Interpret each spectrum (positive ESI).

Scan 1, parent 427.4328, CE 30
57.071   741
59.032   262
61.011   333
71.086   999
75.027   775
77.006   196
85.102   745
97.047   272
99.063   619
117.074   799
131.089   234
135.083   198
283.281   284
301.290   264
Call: By mass alone: 85.102 C6H13+, 71.086 C5H11+. Eluted at 18.9 min.

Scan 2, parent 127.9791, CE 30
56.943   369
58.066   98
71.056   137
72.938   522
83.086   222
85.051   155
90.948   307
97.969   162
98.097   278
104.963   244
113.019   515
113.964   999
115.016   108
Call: Reads as inorganic or metal-containing ion. Eluted at 18.9 min.

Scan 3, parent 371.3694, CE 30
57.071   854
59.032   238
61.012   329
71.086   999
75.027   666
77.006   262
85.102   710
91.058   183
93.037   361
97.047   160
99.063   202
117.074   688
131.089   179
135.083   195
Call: By mass alone: 85.102 C6H13+, 71.086 C5H11+. Eluted at 18.9 min.

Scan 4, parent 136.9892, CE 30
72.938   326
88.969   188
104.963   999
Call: Reads as inorganic or metal-containing ion. Eluted at 18.9 min.

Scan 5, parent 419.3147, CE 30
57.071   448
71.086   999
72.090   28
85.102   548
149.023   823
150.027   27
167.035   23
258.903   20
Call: By mass alone: 85.102 C6H13+, 71.086 C5H11+. Eluted at 18.9 min.

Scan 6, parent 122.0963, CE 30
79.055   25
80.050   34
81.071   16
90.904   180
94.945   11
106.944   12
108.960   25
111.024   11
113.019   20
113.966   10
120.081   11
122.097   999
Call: Ion formula C8H12N+; adduct and structure open. Eluted at 18.9 min.

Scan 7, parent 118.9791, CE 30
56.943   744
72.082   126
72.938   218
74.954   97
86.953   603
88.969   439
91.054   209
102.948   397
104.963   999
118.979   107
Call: Reads as inorganic or metal-containing ion. Eluted at 18.9 min.

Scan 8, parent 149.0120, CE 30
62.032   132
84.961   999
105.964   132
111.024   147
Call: Reads as inorganic or metal-containing ion. This scan alone may not settle the call. Eluted at 18.9 min.

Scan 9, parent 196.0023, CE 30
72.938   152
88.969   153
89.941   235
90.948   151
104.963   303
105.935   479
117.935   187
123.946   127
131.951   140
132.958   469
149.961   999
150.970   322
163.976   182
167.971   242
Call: Reads as inorganic or metal-containing ion. Eluted at 18.9 min.

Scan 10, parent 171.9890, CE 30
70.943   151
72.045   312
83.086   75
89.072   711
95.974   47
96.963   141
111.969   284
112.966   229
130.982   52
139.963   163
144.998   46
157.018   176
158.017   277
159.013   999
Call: Precursor loses CH4O to 139.963, C2H4O2 to 111.969. Eluted at 19.0 min.

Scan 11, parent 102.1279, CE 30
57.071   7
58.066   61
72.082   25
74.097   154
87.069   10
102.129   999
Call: [M+H]+ of C6H15N, probably Triethylamine, CCN(CC)CC. Eluted at 19.0 min.
Peak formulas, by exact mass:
102.129 = C6H16N+ (precursor)
74.097 = C4H12N+ (C2H4 lost)
72.082 = C4H10N+ (C2H6 lost)
58.066 = C3H8N+ (C3H8 lost)
57.071 = C4H9+ (C2H7N lost)
Structure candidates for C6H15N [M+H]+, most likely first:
Triethylamine, CCN(CC)CC: 78%
not listed: 22%

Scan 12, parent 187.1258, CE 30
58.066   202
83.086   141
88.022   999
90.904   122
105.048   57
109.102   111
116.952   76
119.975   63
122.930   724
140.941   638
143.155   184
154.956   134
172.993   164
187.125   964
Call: By mass alone: 109.102 C8H13+, 83.086 C6H11+. Eluted at 19.0 min.

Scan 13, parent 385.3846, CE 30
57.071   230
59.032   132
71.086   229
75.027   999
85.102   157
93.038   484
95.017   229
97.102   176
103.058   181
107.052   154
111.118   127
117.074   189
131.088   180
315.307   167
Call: By mass alone: 111.118 C8H15+, 97.102 C7H13+, 85.102 C6H13+, 71.086 C5H11+. Eluted at 19.0 min.

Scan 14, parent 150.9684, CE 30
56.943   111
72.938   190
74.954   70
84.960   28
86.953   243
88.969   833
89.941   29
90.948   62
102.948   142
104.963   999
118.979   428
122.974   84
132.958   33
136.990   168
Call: Reads as inorganic or metal-containing ion. Eluted at 19.0 min.

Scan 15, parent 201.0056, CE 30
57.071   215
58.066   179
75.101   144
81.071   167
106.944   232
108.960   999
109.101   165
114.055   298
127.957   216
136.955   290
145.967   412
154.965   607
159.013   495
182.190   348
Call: Reads as metal adduct ion. Eluted at 19.0 min.

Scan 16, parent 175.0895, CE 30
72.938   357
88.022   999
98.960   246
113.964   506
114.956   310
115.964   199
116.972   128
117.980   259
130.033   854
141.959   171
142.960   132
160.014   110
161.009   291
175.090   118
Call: Tentatively N,N-dimethylmorpholine-4-carbothioamide, CN(C)C(=S)N1CCOCC1 or a related isomer (C7H14N2OS, [M+H]+). Much of the strong signal is not assigned to this ion. Eluted at 19.0 min.

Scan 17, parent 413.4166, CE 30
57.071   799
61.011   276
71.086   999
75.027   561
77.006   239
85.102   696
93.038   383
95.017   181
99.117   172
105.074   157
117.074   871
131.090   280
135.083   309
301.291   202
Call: By mass alone: 99.117 C7H15+, 85.102 C6H13+, 71.086 C5H11+. Eluted at 19.0 min.

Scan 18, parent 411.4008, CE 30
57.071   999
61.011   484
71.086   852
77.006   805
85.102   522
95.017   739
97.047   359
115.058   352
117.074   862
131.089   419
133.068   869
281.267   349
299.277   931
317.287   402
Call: By mass alone: 85.102 C6H13+, 71.086 C5H11+. Eluted at 19.0 min.

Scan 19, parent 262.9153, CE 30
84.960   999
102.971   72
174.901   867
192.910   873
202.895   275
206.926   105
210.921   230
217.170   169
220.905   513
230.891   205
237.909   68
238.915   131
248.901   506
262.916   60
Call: Reads as inorganic or metal-containing ion. Eluted at 19.0 min.

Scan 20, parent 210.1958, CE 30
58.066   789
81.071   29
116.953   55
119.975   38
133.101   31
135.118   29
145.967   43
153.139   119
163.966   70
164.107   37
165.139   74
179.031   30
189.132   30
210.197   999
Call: Ion formula probably C12H24N3+. Eluted at 19.0 min.
Peak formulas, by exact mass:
210.197 = C12H24N3+ (precursor)
165.139 = C10H17N2+ (C2H7N lost)
153.139 = C9H17N2+ (C3H7N lost)
58.066 = C3H8N+

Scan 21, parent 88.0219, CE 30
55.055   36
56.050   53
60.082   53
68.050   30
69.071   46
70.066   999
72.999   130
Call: By mass alone: 56.050 C3H6N+. Eluted at 19.0 min.

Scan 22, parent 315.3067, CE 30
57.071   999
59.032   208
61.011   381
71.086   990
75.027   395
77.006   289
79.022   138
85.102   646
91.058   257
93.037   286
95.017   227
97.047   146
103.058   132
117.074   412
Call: By mass alone: 85.102 C6H13+, 71.086 C5H11+. Eluted at 19.0 min.

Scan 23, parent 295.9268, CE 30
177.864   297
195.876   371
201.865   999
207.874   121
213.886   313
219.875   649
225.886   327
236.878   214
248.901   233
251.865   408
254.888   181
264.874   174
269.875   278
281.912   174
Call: Reads as inorganic or metal-containing ion. Eluted at 19.0 min.

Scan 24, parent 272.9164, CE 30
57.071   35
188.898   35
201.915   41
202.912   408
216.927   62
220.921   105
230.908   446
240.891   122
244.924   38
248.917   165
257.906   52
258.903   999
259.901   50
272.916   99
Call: Reads as inorganic or metal-containing ion. Eluted at 19.0 min.

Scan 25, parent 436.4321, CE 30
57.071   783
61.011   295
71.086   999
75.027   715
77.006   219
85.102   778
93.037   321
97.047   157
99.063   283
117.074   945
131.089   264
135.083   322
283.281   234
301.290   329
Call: By mass alone: 85.102 C6H13+, 71.086 C5H11+. Eluted at 19.0 min.

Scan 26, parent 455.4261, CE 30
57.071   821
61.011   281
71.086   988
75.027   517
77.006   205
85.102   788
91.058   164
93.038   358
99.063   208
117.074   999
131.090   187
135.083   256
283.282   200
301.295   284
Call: By mass alone: 85.102 C6H13+, 71.086 C5H11+. Eluted at 19.0 min.

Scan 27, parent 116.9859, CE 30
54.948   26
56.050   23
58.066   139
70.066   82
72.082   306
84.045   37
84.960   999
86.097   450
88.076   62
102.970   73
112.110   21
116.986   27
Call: Reads as inorganic or metal-containing ion. This scan alone may not settle the call. Eluted at 19.0 min.

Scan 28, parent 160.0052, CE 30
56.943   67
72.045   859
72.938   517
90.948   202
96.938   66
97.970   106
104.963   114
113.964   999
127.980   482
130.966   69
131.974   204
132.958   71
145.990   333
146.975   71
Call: Reads as inorganic or metal-containing ion. Eluted at 19.0 min.

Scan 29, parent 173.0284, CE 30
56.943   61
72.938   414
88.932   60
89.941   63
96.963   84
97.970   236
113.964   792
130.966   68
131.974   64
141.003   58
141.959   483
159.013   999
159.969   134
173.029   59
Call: Reads as inorganic or metal-containing ion. Eluted at 19.0 min.

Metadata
Sample origin: Homo sapiens
Instrument: Agilent 6545 QTOF
Extract: 80% methanol
Strain: MDA-MB-231
Genotype: KDM2B knockdown (shKDM2B)
Material: breast cancer cells
Sample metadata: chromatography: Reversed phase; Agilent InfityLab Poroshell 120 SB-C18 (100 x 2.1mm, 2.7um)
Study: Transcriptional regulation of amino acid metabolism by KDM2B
